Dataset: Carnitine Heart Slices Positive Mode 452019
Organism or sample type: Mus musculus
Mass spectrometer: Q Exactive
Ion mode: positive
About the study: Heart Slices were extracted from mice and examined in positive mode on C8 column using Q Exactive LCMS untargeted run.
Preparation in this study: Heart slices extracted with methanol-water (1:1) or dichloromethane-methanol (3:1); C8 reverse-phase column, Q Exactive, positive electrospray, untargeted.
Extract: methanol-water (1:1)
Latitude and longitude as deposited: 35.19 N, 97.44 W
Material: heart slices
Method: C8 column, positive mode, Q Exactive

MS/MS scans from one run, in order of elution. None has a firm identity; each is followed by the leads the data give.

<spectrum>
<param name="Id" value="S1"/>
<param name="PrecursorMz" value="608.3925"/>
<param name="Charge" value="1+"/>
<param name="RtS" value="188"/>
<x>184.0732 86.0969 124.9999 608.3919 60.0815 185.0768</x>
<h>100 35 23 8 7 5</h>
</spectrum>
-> Tentatively the lipid PC 22:1;O (C30H58NO9P, [M+H]+).
Peak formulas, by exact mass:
60.0815 C3H10N+
86.0969 C5H12N+
124.9999 C2H6O4P+
184.0732 C5H15NO4P+
608.3919 C30H59NO9P+ (precursor)

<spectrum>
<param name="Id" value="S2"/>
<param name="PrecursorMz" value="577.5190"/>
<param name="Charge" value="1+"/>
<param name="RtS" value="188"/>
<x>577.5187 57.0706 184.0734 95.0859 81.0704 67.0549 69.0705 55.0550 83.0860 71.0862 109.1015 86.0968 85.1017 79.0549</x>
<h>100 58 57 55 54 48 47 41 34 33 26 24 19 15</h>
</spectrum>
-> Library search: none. No formula scored well. Low-mass fragments fit 109.1015 C8H13+, 95.0859 C7H11+, 86.0968 C5H12N+, 85.1017 C6H13+, 83.0860 C6H11+, 81.0704 C6H9+, 79.0549 C6H7+, 71.0862 C5H11+, 69.0705 C5H9+, 67.0549 C5H7+, 57.0706 C4H9+, 55.0550 C4H7+.

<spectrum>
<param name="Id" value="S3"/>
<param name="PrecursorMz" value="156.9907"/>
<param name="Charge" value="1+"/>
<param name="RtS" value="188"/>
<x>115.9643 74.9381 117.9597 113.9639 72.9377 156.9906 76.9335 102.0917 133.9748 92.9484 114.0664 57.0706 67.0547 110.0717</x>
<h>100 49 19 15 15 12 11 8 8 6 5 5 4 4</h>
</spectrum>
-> Reads as inorganic or metal-containing ion. A better scan would help confirm this.

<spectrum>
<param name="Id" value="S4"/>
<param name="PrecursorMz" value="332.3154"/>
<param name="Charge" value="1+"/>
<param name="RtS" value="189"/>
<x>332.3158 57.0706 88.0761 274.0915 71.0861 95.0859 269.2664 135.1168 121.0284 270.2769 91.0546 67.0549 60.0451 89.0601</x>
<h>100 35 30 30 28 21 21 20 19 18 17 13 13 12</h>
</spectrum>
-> Tentative composition C19H42NO3+.
Peak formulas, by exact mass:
57.0706 C4H9+
67.0549 C5H7+
71.0861 C5H11+
91.0546 C7H7+
95.0859 C7H11+
135.1168 C10H15+
332.3158 C19H42NO3+ (precursor)

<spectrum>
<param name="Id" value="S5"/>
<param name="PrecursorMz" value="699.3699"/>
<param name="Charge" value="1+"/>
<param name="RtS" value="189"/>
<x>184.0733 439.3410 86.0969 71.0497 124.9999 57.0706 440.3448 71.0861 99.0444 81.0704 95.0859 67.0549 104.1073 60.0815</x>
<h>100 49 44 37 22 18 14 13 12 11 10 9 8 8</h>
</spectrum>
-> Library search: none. No formula scored well. Low-mass fragments fit 104.1073 C5H14NO+, 99.0444 C5H7O2+, 95.0859 C7H11+, 86.0969 C5H12N+, 81.0704 C6H9+, 71.0861 C5H11+, 71.0497 C4H7O+, 67.0549 C5H7+, 60.0815 C3H10N+, 57.0706 C4H9+.

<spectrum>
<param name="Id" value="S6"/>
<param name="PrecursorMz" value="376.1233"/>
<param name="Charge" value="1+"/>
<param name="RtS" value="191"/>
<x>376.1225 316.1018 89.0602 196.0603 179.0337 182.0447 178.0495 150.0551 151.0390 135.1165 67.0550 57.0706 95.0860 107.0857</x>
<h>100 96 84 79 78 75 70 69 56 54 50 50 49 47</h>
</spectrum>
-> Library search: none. No formula scored well. Neutral losses: C6H12O6 to 196.0603. Low-mass fragments fit 135.1165 C10H15+, 107.0857 C8H11+, 95.0860 C7H11+, 89.0602 C4H9O2+, 67.0550 C5H7+, 57.0706 C4H9+. Often a marker: 89.0602 (polyethylene glycol unit); isomers are possible.

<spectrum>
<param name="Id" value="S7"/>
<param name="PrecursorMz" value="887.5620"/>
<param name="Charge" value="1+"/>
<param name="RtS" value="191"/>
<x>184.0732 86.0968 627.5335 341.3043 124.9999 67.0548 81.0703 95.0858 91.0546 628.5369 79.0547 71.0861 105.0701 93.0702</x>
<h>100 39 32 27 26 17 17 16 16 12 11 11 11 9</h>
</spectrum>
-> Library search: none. No formula scored well. Low-mass fragments fit 105.0701 C8H9+, 95.0858 C7H11+, 93.0702 C7H9+, 91.0546 C7H7+, 86.0968 C5H12N+, 81.0703 C6H9+, 79.0547 C6H7+, 71.0861 C5H11+, 67.0548 C5H7+. Often a marker: 91.0546 (benzyl or tropylium); isomers are possible.

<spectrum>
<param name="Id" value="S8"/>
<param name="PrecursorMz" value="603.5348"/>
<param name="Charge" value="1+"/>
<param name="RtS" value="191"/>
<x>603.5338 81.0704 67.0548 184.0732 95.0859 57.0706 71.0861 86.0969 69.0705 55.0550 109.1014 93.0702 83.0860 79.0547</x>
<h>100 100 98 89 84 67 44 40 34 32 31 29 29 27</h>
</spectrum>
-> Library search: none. No formula scored well. Low-mass fragments fit 109.1014 C8H13+, 95.0859 C7H11+, 93.0702 C7H9+, 86.0969 C5H12N+, 83.0860 C6H11+, 81.0704 C6H9+, 79.0547 C6H7+, 71.0861 C5H11+, 69.0705 C5H9+, 67.0548 C5H7+, 57.0706 C4H9+, 55.0550 C4H7+.
